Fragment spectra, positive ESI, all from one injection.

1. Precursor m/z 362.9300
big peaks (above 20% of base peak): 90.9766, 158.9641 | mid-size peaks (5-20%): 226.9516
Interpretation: Reads as salt cluster ion (C2H9O10SNa6+). It comes off at 451 s.

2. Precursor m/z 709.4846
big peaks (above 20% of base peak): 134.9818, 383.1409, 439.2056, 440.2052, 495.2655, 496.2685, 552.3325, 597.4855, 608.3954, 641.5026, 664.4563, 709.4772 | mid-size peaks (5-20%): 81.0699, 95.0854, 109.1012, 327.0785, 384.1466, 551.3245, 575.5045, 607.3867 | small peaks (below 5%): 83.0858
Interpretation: Tentative composition C40H70O8P+. This scan alone may not settle the call. Much of the strong signal is not assigned to this ion. It comes off at 452 s.

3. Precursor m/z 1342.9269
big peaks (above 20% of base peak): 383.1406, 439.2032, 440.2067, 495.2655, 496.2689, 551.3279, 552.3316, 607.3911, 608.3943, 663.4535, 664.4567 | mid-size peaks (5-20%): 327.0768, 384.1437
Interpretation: Tentative composition C84H130NO8P2+. This ion alone may not settle the call. It comes off at 456 s.

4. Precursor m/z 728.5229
big peaks (above 20% of base peak): 81.0700 [C6H9+], 95.0854 [C7H11+], 599.5030 [C39H67O4+ (loss of CH8NO4P)], 687.4423 | mid-size peaks (5-20%): 79.0546 [C6H7+], 93.0699 [C7H9+], 107.0855 [C8H11+], 109.1010 [C8H13+], 121.1011 [C9H13+], 123.1170 [C9H15+], 133.1011 [C10H13+], 169.0262 [C4H10O5P+], 263.2359 [C18H31O+], 686.4417 | small peaks (below 5%): 83.0855 [C6H11+], 105.0698, 112.9997, 135.1169 [C10H15+], 147.1170 [C11H15+], 163.1481, 175.1486, 337.2730
Interpretation: Tentative composition C40H75NO8P+. This scan alone may not settle the call. It comes off at 458 s.

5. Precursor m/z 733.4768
big peaks (above 20% of base peak): 134.9816 [CH5NaO4P+], 621.4854, 733.4755 [C40H71NaO8P+ (precursor)] | mid-size peaks (5-20%): 81.0700 [C6H9+], 93.0699 [C7H9+], 95.0854 [C7H11+], 109.1010 [C8H13+], 453.2367, 599.5035 | small peaks (below 5%): 79.0544 [C6H7+], 83.0857, 91.0542, 107.0854, 121.1012, 133.1010, 184.0739
Interpretation: Tentative composition C40H71NaO8P+. Class: Glycerophospholipids. It comes off at 461 s.

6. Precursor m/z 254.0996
big peaks (above 20% of base peak): 87.0441 [C4H7O2+ (loss of C6H10NNaO3)], 172.0968 [C8H14NO3+ (loss of C2H3NaO2)] | mid-size peaks (5-20%): 186.1123 [C9H16NO3+ (loss of CHNaO2)], 194.0788 [C8H13NNaO3+ (loss of C2H4O2)], 254.0984 [C10H17NNaO5+ (precursor)] | small peaks (below 5%): 86.0600, 101.0598 [C5H9O2+ (loss of C5H8NNaO3)], 185.8887
Interpretation: [M+Na]+ of C10H17NO5; best candidate, uncertain: 2-[acetyl(2-acetyloxyethyl)amino]ethyl acetate, CC(=O)OCCN(CCOC(C)=O)C(C)=O. Class: Carboxylic acids and derivatives. It comes off at 462 s.
Possible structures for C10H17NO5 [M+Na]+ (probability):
  2-[acetyl(2-acetyloxyethyl)amino]ethyl acetate, CC(=O)OCCN(CCOC(C)=O)C(C)=O (0.65)
  none of these (0.35)

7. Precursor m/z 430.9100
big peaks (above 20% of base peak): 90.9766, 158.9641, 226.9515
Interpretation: Reads as inorganic or metal-containing ion. It comes off at 462 s.

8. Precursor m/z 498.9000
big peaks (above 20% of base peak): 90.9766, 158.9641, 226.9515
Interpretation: Reads as salt cluster ion (C7H3O10F6Na6+). It comes off at 463 s.

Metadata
Species: Zea mays, Bacillus subtilis
MS platform: Q-Exactive
Preparation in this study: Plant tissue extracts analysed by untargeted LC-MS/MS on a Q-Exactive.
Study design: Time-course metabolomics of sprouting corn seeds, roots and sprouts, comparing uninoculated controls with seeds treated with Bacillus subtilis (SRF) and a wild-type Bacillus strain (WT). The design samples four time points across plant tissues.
Run details: material: seed; time: time point T1
Project: Corn Time Laps II
Repository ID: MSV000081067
